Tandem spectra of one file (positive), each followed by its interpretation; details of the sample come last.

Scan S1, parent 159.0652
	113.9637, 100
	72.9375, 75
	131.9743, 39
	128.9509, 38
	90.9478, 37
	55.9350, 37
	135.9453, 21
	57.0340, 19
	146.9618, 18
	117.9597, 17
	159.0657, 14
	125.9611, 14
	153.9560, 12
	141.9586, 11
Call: Ion formula probably C7H11O4+. The call may need more than this one scan. Some main peaks are unassigned, so the spectrum may be mixed. Elutes at 1.0 min.

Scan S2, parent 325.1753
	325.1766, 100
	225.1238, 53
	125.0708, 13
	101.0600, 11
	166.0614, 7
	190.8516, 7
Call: Likely formula C16H24N2O5 ([M+H]+, ion C16H25N2O5+). A better scan would help confirm this. (p = 0.71). Elutes at 1.0 min.
Peaks: 325.1766 C16H25N2O5+ (precursor); 225.1238 C11H17N2O3+; 125.0708 C6H9N2O+; 101.0600 C5H9O2+

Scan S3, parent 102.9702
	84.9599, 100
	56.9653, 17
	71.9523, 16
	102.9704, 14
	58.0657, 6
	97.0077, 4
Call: Reads as inorganic or metal-containing ion. (p = 0.80). Elutes at 1.0 min.

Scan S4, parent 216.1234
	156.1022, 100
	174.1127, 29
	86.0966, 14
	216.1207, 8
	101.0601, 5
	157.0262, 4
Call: Likely formula C10H17NO4 ([M+H]+, ion C10H18NO4+). (p = 0.85). Elutes at 1.0 min.
Peaks: 216.1207 C10H18NO4+ (precursor); 174.1127 C8H16NO3+ (loss of C2H2O); 156.1022 C8H14NO2+ (loss of C2H4O2); 101.0601 C5H9O2+; 86.0966 C5H12N+

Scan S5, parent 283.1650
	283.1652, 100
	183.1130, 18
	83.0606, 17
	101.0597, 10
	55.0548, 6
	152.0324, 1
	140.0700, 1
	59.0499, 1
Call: Ion formula probably C14H23N2O4+. (p = 0.62). Elutes at 1.0 min.
Peaks: 283.1652 C14H23N2O4+ (precursor); 183.1130 C9H15N2O2+; 140.0700 C7H10NO2+; 101.0597 C5H9O2+; 83.0606 C4H7N2+; 59.0499 C3H7O+; 55.0548 C4H7+
Ranked candidates for C14H23N2O4 [M]+: Cc1n(CCCCC(=O)O)cc[n+]1CCCCC(=O)O (in silico): 16%; something else: 84%

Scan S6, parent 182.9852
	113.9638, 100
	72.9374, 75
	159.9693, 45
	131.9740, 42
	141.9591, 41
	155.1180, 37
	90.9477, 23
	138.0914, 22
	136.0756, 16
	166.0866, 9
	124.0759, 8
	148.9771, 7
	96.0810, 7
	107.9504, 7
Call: Reads as inorganic or metal-containing ion. (p = 0.80). Elutes at 1.1 min.

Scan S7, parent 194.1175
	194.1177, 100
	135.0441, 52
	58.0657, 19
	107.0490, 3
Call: [M]+ of C11H16NO2; a weak lead is (4-carboxyphenyl)methyl-trimethylazanium, C[N+](C)(C)Cc1ccc(C(=O)O)cc1 or something close to it. (p = 0.52). Elutes at 1.1 min.
Peaks: 194.1177 C11H16NO2+ (precursor); 135.0441 C8H7O2+ (loss of C3H9N); 107.0490 C7H7O+ (loss of C4H9NO); 58.0657 C3H8N+
Ranked candidates for C11H16NO2 [M]+: (4-carboxyphenyl)methyl-trimethylazanium, C[N+](C)(C)Cc1ccc(C(=O)O)cc1: 48%; (3-carboxyphenyl)methyl-trimethylazanium, C[N+](C)(C)Cc1cccc(C(=O)O)c1: 6%; something else: 46%

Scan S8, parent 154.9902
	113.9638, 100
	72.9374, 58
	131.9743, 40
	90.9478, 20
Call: Reads as inorganic or metal-containing ion. (p = 0.80). Elutes at 1.1 min.

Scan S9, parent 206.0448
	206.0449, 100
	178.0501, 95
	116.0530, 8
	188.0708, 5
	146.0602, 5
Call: [M+H]+ of C10H7NO4, probably xanthurenic acid, O=C(O)c1cc(O)c2cccc(O)c2n1. (p = 0.72). Elutes at 1.1 min.
Peaks: 206.0449 C10H8NO4+ (precursor); 178.0501 C9H8NO3+ (loss of CO)
Ranked candidates for C10H7NO4 [M+H]+: xanthurenic acid, O=C(O)c1cc(O)c2cccc(O)c2n1: 72%; something else: 28%

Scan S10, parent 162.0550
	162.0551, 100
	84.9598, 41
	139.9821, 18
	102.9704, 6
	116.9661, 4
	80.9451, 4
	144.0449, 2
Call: Reads as magnesium adduct ion (MgC3H12N3OS+). (p = 0.56). Elutes at 1.1 min.

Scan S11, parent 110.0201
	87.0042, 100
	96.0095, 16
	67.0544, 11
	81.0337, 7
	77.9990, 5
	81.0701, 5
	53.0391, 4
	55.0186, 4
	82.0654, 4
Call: Reads as magnesium adduct ion (MgC2H4N3O+). A better scan would help confirm this. (p = 0.90). Elutes at 1.2 min.

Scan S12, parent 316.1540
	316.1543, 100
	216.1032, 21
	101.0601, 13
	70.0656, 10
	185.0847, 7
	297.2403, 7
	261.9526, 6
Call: Ion formula probably C18H22NO4+. Elutes at 1.2 min.

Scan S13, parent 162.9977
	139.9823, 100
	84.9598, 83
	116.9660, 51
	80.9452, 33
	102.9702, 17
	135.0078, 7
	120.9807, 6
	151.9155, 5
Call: Reads as inorganic or metal-containing ion. A better scan would help confirm this. (p = 0.78). Elutes at 1.3 min.

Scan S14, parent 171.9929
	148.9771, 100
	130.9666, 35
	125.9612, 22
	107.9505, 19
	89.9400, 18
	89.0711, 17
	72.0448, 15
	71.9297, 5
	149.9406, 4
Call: Reads as inorganic or metal-containing ion. (p = 0.80). Elutes at 1.3 min.

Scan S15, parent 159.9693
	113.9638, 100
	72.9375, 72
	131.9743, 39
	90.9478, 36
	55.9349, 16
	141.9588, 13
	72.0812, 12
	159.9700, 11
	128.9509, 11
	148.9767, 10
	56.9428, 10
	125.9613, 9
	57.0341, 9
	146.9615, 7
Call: Reads as inorganic or metal-containing ion. (p = 0.80). Elutes at 1.4 min.

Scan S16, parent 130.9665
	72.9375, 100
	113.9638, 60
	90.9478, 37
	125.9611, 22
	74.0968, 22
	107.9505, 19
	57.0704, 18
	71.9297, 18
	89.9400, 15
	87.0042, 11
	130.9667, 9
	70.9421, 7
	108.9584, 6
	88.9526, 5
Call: Reads as inorganic or metal-containing ion. (p = 0.80). Elutes at 1.4 min.

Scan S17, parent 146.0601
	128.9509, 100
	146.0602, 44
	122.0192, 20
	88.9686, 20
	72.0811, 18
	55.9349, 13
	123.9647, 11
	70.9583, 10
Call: Ion formula C9H8NO+; adduct and structure open. A better scan would help confirm this. Some main peaks are unassigned, so the spectrum may be mixed. Elutes at 1.5 min.

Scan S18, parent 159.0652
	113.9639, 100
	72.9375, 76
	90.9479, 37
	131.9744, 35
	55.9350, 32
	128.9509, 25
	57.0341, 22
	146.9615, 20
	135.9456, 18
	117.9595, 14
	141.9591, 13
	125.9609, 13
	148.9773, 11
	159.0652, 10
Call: Ion formula probably C7H11O4+. The call may need more than this one scan. Some main peaks are unassigned, so the spectrum may be mixed. Elutes at 1.5 min.

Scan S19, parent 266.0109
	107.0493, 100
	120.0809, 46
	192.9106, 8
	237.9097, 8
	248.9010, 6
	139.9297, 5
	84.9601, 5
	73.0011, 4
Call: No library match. No formula scored well. Low-mass fragments fit 107.0493 C7H7O+. Elutes at 1.5 min.

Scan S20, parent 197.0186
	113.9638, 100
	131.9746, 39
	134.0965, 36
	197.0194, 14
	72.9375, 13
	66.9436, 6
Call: Reads as inorganic or metal-containing ion. (p = 0.80). Elutes at 1.6 min.

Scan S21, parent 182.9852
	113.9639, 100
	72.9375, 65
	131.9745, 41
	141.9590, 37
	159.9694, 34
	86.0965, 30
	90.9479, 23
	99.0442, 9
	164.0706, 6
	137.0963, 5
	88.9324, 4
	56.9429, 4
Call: Reads as inorganic or metal-containing ion. (p = 0.80). Elutes at 1.6 min.

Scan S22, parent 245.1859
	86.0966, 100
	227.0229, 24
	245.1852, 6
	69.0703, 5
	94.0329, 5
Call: Likely formula C12H24N2O3 ([M+H]+, ion C12H25N2O3+). Likely class: Carboxylic acids and derivatives. (p = 0.88). Elutes at 1.6 min.
Peaks: 245.1852 C12H25N2O3+ (precursor); 86.0966 C5H12N+; 69.0703 C5H9+
Ranked candidates for C12H24N2O3 [M+H]+: H-Leu-Ile-OH, CCC(C)C(NC(=O)C(N)CC(C)C)C(=O)O: 25%; Leucylleucine, CC(C)CC(N)C(=O)NC(CC(C)C)C(=O)O: 7%; H-Ile-Leu-OH, CCC(C)C(N)C(=O)NC(CC(C)C)C(=O)O: 5%; 2-(2-aminohexanoylamino)-4-methylpentanoic acid, CCCCC(N)C(=O)NC(CC(C)C)C(=O)O: 3%; something else: 60%

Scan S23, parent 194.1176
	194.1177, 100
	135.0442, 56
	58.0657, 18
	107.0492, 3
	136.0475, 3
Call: [M]+ of C11H16NO2; a weak lead is (4-carboxyphenyl)methyl-trimethylazanium, C[N+](C)(C)Cc1ccc(C(=O)O)cc1 or something close to it. (p = 0.52). Elutes at 1.6 min.
Peaks: 194.1177 C11H16NO2+ (precursor); 135.0442 C8H7O2+ (loss of C3H9N); 107.0492 C7H7O+ (loss of C4H9NO); 58.0657 C3H8N+
Ranked candidates for C11H16NO2 [M]+: (4-carboxyphenyl)methyl-trimethylazanium, C[N+](C)(C)Cc1ccc(C(=O)O)cc1: 48%; (3-carboxyphenyl)methyl-trimethylazanium, C[N+](C)(C)Cc1cccc(C(=O)O)c1: 6%; something else: 46%

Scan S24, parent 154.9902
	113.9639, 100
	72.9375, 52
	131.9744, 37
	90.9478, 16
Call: Reads as inorganic or metal-containing ion. (p = 0.80). Elutes at 1.6 min.

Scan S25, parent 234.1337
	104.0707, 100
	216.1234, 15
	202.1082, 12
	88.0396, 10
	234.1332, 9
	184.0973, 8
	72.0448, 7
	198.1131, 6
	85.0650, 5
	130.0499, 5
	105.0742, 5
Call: Tentatively Methyl pantothenate, COC(=O)CCNC(=O)C(O)C(C)(C)CO (C10H19NO5, [M+H]+). (p = 0.65). Elutes at 1.6 min.
Peaks: 234.1332 C10H20NO5+ (precursor); 216.1234 C10H18NO4+ (loss of H2O); 202.1082 C9H16NO4+ (loss of CH4O); 198.1131 C10H16NO3+ (loss of 2 H2O); 184.0973 C9H14NO3+ (loss of CH6O2); 130.0499 C5H8NO3+; 104.0707 C4H10NO2+; 88.0396 C3H6NO2+; 85.0650 C5H9O+; 72.0448 C3H6NO+
Ranked candidates for C10H19NO5 [M+H]+: Methyl pantothenate, COC(=O)CCNC(=O)C(O)C(C)(C)CO: 65%; something else: 35%

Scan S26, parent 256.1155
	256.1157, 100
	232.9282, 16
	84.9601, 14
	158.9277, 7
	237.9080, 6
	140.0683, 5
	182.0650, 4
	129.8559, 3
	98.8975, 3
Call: Ion formula C10H19NNaO5+; adduct and structure open. This ion alone may not settle the call. Elutes at 1.7 min.

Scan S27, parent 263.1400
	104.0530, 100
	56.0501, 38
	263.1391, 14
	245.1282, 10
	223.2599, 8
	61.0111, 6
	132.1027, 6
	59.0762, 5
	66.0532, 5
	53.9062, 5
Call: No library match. No formula scored well. Low-mass fragments fit 56.0501 C3H6N+. Elutes at 1.8 min.

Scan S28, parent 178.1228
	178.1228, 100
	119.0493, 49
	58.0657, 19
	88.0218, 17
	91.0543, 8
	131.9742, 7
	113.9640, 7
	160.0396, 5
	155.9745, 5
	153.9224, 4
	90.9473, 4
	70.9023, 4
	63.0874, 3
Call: Ion formula C11H16NO+; adduct and structure open. A better scan would help confirm this. (p = 0.98). Elutes at 1.8 min.
Peaks: 178.1228 C11H16NO+ (precursor); 119.0493 C8H7O+ (loss of C3H9N); 91.0543 C7H7+ (loss of C4H9NO); 58.0657 C3H8N+
Ranked candidates for C11H16NO [M]+: (2-formylphenyl)methyl-trimethylazanium, C[N+](C)(C)Cc1ccccc1C=O: 30%; (3-formylphenyl)methyl-trimethylazanium, C[N+](C)(C)Cc1cccc(C=O)c1: 25%; trimethyl(phenacyl)azanium, C[N+](C)(C)CC(=O)c1ccccc1: 9%; (4-formylphenyl)methyl-trimethylazanium, C[N+](C)(C)Cc1ccc(C=O)cc1: 7%; something else: 29%

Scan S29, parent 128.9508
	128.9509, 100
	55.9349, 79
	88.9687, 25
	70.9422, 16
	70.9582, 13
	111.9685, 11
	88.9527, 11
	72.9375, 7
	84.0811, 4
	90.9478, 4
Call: Reads as inorganic or metal-containing ion. (p = 0.80). Elutes at 1.8 min.

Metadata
Organism: Rattus norvegicus
MS platform: Q Exactive
Study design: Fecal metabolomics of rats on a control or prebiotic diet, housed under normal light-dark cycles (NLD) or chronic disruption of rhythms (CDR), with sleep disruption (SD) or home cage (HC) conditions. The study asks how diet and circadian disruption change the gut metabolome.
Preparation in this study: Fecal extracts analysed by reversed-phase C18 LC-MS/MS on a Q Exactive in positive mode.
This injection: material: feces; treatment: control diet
Project: ONR Primary - Rat - fecal
Keywords: ONR, Stool, metabolomics, sleep, GNPS
MassIVE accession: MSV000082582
